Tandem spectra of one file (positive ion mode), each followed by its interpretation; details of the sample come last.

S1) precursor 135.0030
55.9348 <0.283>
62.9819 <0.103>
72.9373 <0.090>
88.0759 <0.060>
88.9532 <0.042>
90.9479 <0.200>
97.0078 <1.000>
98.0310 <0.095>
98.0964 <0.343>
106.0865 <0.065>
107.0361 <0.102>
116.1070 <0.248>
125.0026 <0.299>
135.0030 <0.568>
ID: No confident formula. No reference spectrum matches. RT = 1.3 min

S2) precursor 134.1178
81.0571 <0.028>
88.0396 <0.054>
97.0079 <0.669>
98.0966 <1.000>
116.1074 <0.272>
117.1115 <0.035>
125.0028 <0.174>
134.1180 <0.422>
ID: [M+H]+ of C6H15NO2, probably Diisopropanolamine, CC(O)CNCC(C)O. (p = 0.82). RT = 1.3 min.
Ranked candidates for C6H15NO2 [M+H]+: Diisopropanolamine, CC(O)CNCC(C)O, p=82% | other, p=18%
Annotated peaks: 134.1180 = C6H16NO2+ (precursor) | 116.1074 = C6H14NO+ (H2O lost) | 98.0966 = C6H12N+ (2 H2O lost)

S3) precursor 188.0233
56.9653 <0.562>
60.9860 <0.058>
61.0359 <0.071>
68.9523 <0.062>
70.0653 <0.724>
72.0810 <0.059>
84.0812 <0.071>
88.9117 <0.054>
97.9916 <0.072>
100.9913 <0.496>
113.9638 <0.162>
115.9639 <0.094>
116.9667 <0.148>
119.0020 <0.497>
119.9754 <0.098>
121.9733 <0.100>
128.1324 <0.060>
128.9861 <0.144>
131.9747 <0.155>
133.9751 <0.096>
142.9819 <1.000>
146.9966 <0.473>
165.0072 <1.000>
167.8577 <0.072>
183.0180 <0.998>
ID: Reads as calcium adduct ion (CaC5H10NO4+). (p = 0.84). RT = 1.3 min

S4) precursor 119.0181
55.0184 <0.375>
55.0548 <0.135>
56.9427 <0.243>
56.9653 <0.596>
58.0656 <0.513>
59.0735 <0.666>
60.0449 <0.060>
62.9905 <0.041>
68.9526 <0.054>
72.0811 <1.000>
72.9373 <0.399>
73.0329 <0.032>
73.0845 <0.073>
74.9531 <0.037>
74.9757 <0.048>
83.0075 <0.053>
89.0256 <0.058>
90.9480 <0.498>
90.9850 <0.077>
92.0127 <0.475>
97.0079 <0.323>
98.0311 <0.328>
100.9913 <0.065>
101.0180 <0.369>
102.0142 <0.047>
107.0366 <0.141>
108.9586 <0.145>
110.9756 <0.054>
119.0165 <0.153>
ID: No confident formula. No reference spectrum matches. RT = 1.3 min

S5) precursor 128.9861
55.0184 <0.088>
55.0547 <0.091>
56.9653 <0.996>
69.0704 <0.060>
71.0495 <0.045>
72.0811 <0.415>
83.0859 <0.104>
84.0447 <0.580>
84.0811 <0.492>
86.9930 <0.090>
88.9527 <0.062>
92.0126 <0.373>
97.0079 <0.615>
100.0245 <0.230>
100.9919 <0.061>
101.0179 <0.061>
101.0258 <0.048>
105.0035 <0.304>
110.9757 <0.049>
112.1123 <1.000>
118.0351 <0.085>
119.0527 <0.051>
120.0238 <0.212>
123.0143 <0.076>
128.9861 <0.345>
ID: No confident formula. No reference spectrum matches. RT = 1.2 min

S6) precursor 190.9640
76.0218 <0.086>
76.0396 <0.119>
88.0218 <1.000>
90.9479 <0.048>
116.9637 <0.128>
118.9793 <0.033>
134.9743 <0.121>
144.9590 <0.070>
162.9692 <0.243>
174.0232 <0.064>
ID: Likely inorganic or metal-containing ion. (p = 0.80). RT = 1.3 min

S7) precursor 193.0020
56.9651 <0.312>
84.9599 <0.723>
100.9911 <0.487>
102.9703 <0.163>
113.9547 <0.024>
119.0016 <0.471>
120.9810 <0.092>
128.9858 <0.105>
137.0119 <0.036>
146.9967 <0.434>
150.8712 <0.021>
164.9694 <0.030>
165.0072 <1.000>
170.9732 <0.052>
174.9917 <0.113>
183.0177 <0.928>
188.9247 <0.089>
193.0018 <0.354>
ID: Reads as calcium adduct ion (CaC4H9O6+). (p = 0.97). RT = 1.2 min

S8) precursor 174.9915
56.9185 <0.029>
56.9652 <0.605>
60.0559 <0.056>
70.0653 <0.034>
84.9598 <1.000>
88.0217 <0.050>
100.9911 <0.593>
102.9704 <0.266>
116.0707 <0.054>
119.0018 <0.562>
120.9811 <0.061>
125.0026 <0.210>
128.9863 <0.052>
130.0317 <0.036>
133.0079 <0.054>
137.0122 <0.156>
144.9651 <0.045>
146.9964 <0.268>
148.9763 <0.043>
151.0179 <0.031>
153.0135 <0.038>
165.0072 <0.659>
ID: Reads as calcium adduct ion (CaC4H7O5+). (p = 0.93). RT = 1.2 min

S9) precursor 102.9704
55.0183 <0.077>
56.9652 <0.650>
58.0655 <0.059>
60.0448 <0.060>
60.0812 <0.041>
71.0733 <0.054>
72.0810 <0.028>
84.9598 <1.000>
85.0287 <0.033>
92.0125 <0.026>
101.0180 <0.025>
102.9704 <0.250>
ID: Precursor loses H2O to 84.9598, CH2O2 to 56.9652. No confident formula. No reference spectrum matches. RT = 1.2 min

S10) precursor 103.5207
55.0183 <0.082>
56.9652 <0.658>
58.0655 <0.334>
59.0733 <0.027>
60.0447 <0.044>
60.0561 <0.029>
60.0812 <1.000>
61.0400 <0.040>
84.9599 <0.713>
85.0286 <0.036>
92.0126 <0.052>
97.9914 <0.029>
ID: No confident formula. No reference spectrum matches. RT = 1.3 min

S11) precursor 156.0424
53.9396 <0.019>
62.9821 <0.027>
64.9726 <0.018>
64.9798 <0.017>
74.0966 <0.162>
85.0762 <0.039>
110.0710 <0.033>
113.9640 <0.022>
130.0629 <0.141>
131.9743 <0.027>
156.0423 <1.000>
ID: Precursor loses C3H9NO2 to 64.9798. No confident formula. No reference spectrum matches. RT = 1.3 min

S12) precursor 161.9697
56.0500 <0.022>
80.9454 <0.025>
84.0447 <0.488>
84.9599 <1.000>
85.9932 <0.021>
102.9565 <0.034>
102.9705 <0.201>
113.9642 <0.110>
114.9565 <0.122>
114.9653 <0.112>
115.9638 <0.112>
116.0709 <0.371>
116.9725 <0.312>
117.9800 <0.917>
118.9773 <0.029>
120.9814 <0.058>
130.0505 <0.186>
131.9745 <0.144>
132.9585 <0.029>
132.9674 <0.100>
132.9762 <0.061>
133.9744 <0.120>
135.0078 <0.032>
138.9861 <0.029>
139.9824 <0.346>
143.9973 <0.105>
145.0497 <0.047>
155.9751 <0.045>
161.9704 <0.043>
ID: Likely inorganic or metal-containing ion. (p = 0.80). RT = 1.3 min

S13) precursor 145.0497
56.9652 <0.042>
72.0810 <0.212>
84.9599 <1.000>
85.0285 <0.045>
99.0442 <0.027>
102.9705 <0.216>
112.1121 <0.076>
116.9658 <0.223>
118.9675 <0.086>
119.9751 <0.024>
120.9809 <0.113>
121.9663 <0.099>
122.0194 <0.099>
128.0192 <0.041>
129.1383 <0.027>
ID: Tentative composition C6H9O4+. Some main peaks are unassigned, so the spectrum may be mixed. RT = 1.2 min

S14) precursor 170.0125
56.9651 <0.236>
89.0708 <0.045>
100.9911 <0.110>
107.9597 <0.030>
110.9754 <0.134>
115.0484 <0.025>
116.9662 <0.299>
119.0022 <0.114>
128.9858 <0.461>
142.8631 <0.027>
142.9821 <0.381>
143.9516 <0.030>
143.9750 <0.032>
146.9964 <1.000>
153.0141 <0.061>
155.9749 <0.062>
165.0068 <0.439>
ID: Reads as calcium adduct ion (CaC5H8NO3+). (p = 0.88). RT = 1.2 min

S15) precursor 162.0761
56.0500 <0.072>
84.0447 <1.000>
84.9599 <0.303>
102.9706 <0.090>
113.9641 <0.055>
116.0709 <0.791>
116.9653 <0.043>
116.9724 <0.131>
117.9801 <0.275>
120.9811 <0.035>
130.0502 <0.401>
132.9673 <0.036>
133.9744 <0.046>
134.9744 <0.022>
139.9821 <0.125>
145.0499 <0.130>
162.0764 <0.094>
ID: Tentative composition C6H12NO4+. Another ion of the same compound would help confirm this. (p = 0.67). RT = 1.3 min.
Annotated peaks: 162.0764 = C6H12NO4+ (precursor) | 145.0499 = C6H9O4+ (NH3 lost)

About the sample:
Run type: pooled QC
Method: positive mode, data-dependent MS2, Q Exactive
Data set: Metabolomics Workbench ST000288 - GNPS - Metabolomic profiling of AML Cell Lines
Tags: Metabolomics Workbench, ST000288, In vitro study
